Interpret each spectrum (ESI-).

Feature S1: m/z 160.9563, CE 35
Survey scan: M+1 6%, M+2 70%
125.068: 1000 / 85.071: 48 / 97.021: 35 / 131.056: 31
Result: Best ion formula, uncertain: C6H3Cl2O-. This scan alone may not settle the call. Much of the strong signal is not assigned to this ion. It comes off at 47.4 min.

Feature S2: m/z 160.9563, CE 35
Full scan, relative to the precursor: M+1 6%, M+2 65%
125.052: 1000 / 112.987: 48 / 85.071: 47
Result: Best ion formula, uncertain: C6H3Cl2O-. This scan alone may not settle the call. Much of the strong signal is not assigned to this ion. It comes off at 47.3 min.

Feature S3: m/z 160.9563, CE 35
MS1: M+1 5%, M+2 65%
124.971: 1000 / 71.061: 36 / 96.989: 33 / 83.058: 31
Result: Composition C6H3Cl2O-; not identified further. May be an in-source fragment. Much of the strong signal is not assigned to this ion. It comes off at 47.4 min.

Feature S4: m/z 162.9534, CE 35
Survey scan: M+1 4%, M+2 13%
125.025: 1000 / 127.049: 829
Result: Best ion formula, uncertain: C6H3Cl2O-. The selected precursor is its M+2 isotope peak. It comes off at 47.3 min.

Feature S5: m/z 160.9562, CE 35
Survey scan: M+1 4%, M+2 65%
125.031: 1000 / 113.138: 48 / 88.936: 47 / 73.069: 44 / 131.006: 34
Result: Best ion formula, uncertain: C6H3Cl2O-. This scan alone may not settle the call. Much of the strong signal is not assigned to this ion. It comes off at 47.2 min.

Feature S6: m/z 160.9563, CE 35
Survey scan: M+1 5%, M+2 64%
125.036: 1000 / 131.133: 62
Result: Best ion formula, uncertain: C6H3Cl2O-. This scan alone may not settle the call. Much of the strong signal is not assigned to this ion. It comes off at 47.2 min.

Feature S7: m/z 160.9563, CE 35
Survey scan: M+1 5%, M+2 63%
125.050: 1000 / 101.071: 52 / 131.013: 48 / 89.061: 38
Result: Best ion formula, uncertain: C6H3Cl2O-. This scan alone may not settle the call. Much of the strong signal is not assigned to this ion. It comes off at 47.3 min.

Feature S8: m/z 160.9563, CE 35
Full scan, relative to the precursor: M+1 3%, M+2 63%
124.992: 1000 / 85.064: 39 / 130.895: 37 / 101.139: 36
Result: Best ion formula, uncertain: C6H3Cl2O-. This scan alone may not settle the call. Much of the strong signal is not assigned to this ion. It comes off at 47.3 min.

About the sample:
Listed for the study as a whole: Jatropha curcas, blank sample
Mass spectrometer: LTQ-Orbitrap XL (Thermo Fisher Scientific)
Sample metadata: isolate: KDRI2022_SE15_JC0003; dev stage: stage 3; organism: Jatropha curcas
Dataset: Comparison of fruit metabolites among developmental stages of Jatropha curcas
